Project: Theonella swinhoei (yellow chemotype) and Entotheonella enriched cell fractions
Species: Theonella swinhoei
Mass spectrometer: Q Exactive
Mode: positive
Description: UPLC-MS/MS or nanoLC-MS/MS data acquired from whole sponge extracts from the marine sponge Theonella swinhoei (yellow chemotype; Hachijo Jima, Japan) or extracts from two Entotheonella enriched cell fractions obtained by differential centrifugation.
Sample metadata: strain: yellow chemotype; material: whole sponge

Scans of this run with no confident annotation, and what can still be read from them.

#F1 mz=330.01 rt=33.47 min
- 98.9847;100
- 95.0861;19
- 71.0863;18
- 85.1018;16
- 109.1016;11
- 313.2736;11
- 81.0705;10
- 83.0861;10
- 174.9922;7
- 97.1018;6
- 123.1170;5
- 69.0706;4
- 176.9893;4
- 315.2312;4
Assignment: Fragments with one fitting formula: 123.1170 C9H15+, 109.1016 C8H13+, 97.1018 C7H13+, 95.0861 C7H11+, 85.1018 C6H13+, 83.0861 C6H11+, 81.0705 C6H9+, 71.0863 C5H11+.

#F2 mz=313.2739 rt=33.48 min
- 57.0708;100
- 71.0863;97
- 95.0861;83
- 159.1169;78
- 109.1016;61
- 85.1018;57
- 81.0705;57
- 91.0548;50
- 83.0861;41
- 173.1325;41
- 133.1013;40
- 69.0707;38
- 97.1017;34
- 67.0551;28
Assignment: Fragments with one fitting formula: 109.1016 C8H13+, 97.1017 C7H13+, 95.0861 C7H11+, 91.0548 C7H7+, 85.1018 C6H13+, 83.0861 C6H11+, 81.0705 C6H9+, 71.0863 C5H11+, 69.0707 C5H9+, 67.0551 C5H7+. Commonly read as 91.0548 (benzyl or tropylium), though other structures fit.

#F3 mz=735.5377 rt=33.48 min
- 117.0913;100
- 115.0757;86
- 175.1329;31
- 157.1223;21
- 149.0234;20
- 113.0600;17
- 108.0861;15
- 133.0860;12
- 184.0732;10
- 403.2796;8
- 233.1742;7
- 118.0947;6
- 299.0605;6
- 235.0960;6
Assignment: Fragments with one fitting formula: 117.0913 C6H13O2+, 115.0757 C6H11O2+, 113.0600 C6H9O2+.

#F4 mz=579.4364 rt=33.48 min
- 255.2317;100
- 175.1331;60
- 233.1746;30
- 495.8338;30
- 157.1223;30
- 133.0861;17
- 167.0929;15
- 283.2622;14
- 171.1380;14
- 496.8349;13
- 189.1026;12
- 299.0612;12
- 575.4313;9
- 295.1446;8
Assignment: No annotation.

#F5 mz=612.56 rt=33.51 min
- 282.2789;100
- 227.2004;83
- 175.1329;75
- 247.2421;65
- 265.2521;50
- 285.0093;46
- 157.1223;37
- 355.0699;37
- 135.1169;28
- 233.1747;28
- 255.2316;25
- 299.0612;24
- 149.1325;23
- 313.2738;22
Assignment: No confident match or formula.

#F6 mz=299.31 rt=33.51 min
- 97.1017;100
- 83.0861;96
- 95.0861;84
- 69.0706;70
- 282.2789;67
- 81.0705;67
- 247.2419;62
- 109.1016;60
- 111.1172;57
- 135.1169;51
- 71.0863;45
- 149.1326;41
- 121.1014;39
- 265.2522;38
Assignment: Fragments with one fitting formula: 97.1017 C7H13+, 95.0861 C7H11+, 83.0861 C6H11+, 81.0705 C6H9+, 71.0863 C5H11+, 69.0706 C5H9+.

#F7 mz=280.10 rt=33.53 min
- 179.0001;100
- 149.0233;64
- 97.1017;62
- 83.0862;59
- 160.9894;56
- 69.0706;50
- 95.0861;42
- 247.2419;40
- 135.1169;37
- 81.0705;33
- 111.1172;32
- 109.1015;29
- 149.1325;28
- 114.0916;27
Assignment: Fragments with one fitting formula: 114.0916 C6H12NO+, 111.1172 C8H15+, 109.1015 C8H13+, 97.1017 C7H13+, 95.0861 C7H11+, 83.0862 C6H11+, 81.0705 C6H9+, 69.0706 C5H9+.

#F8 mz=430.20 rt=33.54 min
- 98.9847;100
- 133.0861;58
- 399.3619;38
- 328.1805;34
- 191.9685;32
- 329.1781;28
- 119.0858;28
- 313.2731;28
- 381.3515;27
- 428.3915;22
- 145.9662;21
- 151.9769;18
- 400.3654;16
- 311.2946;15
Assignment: Fragments with one fitting formula: 119.0858 C9H11+.
